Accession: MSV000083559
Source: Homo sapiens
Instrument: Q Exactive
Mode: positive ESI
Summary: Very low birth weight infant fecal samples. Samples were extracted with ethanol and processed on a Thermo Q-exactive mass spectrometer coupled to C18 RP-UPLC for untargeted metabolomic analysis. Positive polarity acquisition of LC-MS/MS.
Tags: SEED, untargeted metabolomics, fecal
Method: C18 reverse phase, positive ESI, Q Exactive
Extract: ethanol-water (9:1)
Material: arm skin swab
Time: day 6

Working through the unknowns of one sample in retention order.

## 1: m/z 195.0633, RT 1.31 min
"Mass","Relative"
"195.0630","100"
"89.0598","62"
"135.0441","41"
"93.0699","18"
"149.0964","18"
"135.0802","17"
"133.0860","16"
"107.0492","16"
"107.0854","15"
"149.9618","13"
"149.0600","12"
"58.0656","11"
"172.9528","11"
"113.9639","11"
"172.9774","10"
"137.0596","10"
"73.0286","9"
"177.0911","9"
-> Tentative composition C8H12NaO4+. A better scan would help confirm this.

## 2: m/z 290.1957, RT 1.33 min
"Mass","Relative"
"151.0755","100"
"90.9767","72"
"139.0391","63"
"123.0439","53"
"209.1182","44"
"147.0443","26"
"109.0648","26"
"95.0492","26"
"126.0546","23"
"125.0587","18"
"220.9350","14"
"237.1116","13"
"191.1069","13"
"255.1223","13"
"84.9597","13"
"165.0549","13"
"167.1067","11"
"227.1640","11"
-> Tentative composition C14H28NO5+.

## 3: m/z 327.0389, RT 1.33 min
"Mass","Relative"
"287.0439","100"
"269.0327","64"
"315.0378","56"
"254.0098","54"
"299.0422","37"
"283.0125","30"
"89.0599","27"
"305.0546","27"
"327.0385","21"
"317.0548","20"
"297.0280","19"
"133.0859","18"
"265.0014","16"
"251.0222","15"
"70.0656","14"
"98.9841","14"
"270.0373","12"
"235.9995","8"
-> Precursor loses CH2O to 297.0280. Fragments with one fitting formula: 89.0599 C4H9O2+, 70.0656 C4H8N+. Tentative formulas, best first: C13H12ClN2O6+, score 0.21. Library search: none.

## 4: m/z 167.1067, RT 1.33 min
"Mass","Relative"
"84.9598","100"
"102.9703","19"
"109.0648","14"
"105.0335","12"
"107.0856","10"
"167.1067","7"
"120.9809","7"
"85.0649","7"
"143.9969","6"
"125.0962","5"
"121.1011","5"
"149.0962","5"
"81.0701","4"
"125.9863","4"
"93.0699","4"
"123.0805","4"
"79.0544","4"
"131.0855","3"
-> Likely formula C10H14O2 ([M+H]+, ion C10H15O2+). Some main peaks are unassigned, so the spectrum may be mixed.

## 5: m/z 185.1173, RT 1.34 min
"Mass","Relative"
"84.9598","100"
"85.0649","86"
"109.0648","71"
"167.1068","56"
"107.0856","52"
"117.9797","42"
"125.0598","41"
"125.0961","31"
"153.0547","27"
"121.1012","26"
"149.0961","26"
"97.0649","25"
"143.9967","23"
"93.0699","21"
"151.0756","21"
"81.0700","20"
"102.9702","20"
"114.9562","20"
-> Precursor loses H2O to 167.1068, 2 H2O to 149.0961, C2H4O2 to 125.0961, CH2O2 + H2O to 121.1012. Likely formula C10H16O3 ([M+H]+, ion C10H17O3+).

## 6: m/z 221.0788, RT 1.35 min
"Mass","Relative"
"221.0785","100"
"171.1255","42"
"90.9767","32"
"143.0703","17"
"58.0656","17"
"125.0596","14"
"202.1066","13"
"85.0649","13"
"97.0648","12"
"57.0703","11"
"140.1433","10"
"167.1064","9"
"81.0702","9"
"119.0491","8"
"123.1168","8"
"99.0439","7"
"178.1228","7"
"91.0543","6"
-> Tentative composition C10H14NaO4+. A better scan would help confirm this.

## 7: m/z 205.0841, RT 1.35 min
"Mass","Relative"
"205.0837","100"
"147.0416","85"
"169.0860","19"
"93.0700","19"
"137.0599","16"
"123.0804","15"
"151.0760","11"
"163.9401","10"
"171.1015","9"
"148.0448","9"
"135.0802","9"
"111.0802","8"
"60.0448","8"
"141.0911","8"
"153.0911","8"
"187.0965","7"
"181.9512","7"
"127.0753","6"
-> Tentative composition C10H14NaO3+.
Chance of each structure for C10H14O3 [M+Na]+: 2,2,6-trimethyl-7,7a-dihydro-3aH-1,3-benzodioxol-4-one, CC1=CC(=O)C2OC(C)(C)OC2C1: 0.05; 2,2-dimethyl-4,4a,8,8a-tetrahydro-1,3-benzodioxin-5-one, CC1(C)OCC2C(=O)C=CCC2O1: 0.04; 2,2,3a-trimethyl-4,7a-dihydro-1,3-benzodioxol-5-one, CC1(C)OC2C=CC(=O)CC2(C)O1: 0.03; other: 0.88

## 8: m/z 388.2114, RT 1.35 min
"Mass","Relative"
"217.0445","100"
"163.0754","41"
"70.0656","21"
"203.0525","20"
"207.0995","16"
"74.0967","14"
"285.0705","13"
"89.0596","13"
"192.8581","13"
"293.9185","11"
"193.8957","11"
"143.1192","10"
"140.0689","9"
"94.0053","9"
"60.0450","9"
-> Tentative composition C22H30NO5+. A better scan would help confirm this.

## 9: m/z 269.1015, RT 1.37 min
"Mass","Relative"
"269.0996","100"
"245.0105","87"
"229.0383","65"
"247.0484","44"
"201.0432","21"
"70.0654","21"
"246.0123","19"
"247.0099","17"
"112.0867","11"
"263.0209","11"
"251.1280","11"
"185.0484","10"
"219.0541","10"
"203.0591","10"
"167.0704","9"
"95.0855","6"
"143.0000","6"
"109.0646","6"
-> Fragments with one fitting formula: 112.0867 C5H10N3+, 95.0855 C7H11+, 70.0654 C4H8N+. Formula: undetermined. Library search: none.

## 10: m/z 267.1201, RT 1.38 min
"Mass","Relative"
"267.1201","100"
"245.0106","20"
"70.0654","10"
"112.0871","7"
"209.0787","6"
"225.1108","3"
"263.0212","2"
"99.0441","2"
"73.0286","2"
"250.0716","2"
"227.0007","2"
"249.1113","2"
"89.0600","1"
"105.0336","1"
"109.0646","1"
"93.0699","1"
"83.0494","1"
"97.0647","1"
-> Fragments with one fitting formula: 73.0286 C3H5O2+, 70.0654 C4H8N+. Formula: undetermined. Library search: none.

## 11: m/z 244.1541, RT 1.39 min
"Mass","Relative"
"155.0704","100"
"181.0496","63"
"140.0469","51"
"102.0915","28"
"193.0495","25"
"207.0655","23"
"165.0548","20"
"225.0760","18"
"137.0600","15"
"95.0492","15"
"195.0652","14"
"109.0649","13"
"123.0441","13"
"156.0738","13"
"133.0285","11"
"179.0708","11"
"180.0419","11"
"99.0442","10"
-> Tentative composition C12H22NO4+.

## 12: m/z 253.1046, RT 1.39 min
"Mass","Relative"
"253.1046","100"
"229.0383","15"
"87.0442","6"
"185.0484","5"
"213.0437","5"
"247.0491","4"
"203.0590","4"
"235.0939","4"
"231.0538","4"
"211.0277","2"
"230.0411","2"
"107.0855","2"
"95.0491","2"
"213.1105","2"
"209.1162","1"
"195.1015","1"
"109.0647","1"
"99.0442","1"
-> Precursor loses H2O to 235.0939. Likely formula C11H18O5 ([M+Na]+, ion C11H18NaO5+).

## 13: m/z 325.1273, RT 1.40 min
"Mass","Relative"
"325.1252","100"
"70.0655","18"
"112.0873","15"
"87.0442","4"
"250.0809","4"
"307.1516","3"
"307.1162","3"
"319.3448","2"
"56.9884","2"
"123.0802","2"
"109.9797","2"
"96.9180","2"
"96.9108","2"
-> Precursor loses H2O to 307.1162. Fragments with one fitting formula: 87.0442 C4H7O2+, 70.0655 C4H8N+. Formula: undetermined. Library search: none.

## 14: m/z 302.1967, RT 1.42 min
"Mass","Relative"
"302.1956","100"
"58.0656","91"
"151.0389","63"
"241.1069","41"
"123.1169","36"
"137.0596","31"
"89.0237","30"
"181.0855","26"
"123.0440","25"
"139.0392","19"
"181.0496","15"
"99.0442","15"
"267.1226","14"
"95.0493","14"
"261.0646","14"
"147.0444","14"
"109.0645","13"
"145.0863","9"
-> Likely formula C15H27NO5 ([M+H]+, ion C15H28NO5+). A better scan would help confirm this.

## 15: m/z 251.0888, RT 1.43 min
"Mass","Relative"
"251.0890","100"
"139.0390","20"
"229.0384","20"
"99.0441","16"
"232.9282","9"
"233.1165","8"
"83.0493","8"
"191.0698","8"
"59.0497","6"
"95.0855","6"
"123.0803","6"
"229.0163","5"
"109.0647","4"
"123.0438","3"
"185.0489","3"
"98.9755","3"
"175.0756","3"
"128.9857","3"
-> Likely formula C11H16O5 ([M+Na]+, ion C11H16NaO5+).

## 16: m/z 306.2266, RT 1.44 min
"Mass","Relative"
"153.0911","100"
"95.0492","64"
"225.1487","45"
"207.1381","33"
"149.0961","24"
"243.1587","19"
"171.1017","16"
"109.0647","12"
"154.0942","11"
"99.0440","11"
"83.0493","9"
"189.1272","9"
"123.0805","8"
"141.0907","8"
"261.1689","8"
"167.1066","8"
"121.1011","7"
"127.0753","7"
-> Tentative composition C15H32NO5+.

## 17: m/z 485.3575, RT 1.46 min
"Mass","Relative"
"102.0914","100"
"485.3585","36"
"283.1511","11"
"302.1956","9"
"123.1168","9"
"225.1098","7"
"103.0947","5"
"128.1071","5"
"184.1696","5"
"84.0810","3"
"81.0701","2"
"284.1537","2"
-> Likely CC1(C)CC(OC(=O)CCC(=O)OC2CC(C)(C)N(CCO)C(C)(C)C2)CC(C)(C)N1CCO (C26H48N2O6, [M+H]+).
Chance of each structure for C26H48N2O6 [M+H]+: CC1(C)CC(OC(=O)CCC(=O)OC2CC(C)(C)N(CCO)C(C)(C)C2)CC(C)(C)N1CCO: 0.71; CCON1C(C)(C)CC(OC(=O)CCC(=O)OC2CC(C)(C)N(OCC)C(C)(C)C2)CC1(C)C: 0.04; other: 0.25

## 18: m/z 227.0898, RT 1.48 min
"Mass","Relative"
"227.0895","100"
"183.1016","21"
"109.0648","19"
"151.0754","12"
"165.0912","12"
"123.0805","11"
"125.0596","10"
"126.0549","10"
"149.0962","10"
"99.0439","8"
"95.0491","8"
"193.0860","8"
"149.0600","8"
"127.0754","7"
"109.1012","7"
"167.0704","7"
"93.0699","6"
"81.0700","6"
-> Likely formula C9H16O5 ([M+Na]+, ion C9H16NaO5+). This ion alone may not settle the call.

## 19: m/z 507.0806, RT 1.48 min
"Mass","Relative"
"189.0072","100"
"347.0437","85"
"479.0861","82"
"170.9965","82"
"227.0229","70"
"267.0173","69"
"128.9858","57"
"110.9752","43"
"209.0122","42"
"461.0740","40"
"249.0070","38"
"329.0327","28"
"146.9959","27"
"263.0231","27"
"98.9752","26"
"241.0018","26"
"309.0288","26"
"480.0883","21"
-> Likely metal adduct ion.

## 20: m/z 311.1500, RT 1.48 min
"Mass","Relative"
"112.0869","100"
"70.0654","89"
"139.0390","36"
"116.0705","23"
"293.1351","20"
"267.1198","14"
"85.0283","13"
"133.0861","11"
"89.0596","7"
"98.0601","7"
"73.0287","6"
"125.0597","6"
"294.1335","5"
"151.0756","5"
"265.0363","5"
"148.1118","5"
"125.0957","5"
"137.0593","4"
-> Fragments with one fitting formula: 116.0705 C5H10NO2+, 112.0869 C5H10N3+, 70.0654 C4H8N+. Formula: undetermined. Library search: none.

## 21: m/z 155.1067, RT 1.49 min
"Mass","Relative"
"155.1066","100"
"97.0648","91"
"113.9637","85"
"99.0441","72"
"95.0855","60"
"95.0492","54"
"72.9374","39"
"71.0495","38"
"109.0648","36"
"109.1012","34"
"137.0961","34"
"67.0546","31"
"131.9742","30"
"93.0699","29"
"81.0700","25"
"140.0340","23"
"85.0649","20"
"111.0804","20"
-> Precursor loses CH2O2 to 109.1012, C2H6O to 109.0648, C4H8 to 99.0441, C2H4O2 to 95.0855. Likely formula C9H14O2 ([M+H]+, ion C9H15O2+).

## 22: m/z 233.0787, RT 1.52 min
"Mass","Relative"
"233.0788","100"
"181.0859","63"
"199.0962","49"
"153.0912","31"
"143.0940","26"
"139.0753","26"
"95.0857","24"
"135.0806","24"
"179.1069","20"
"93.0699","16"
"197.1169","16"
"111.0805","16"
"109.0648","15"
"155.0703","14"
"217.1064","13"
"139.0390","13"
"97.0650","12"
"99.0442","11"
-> Tentative composition C11H14NaO4+.

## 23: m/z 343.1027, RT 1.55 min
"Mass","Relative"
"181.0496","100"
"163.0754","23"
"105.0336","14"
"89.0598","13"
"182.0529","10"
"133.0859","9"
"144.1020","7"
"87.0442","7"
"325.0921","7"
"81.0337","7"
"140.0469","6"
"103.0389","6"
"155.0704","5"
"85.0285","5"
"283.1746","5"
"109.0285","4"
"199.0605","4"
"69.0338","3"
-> Precursor loses C6H10O5 to 181.0496. Tentatively COc1cc(C(=O)OCC2OC(O)C(O)C(O)C2O)cc(OC)c1O or a related isomer (C15H20O10, [M+H-H2O]+).
Chance of each structure: COc1cc(C(=O)OCC2OC(O)C(O)C(O)C2O)cc(OC)c1O as [M+H-H2O]+: 0.55; Benzoic acid + 1O, 2MeO, O-Hex, COc1cc(C(=O)OC2OC(CO)C(O)C(O)C2O)cc(OC)c1O as [M+H-H2O]+: 0.09; COc1cc2cc(OC)c1OC1OC(COC2=O)C(O)C(O)C1O as [M+H]+: 0.03; other: 0.33

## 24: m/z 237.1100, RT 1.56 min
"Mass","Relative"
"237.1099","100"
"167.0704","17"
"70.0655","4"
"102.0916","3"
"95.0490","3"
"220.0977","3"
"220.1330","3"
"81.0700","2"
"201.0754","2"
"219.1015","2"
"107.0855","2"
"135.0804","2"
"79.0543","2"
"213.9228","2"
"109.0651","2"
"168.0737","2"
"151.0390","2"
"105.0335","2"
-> Fragments with one fitting formula: 102.0916 C5H12NO+, 81.0700 C6H9+, 70.0655 C4H8N+. Formula: undetermined. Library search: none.

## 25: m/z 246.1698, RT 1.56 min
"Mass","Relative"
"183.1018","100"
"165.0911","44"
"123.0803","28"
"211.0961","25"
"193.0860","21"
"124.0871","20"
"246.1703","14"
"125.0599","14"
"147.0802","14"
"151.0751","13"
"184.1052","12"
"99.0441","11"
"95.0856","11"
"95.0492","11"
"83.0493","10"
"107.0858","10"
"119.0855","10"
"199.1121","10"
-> Likely formula C12H20O4 ([M+NH4]+, ion C12H24NO4+).
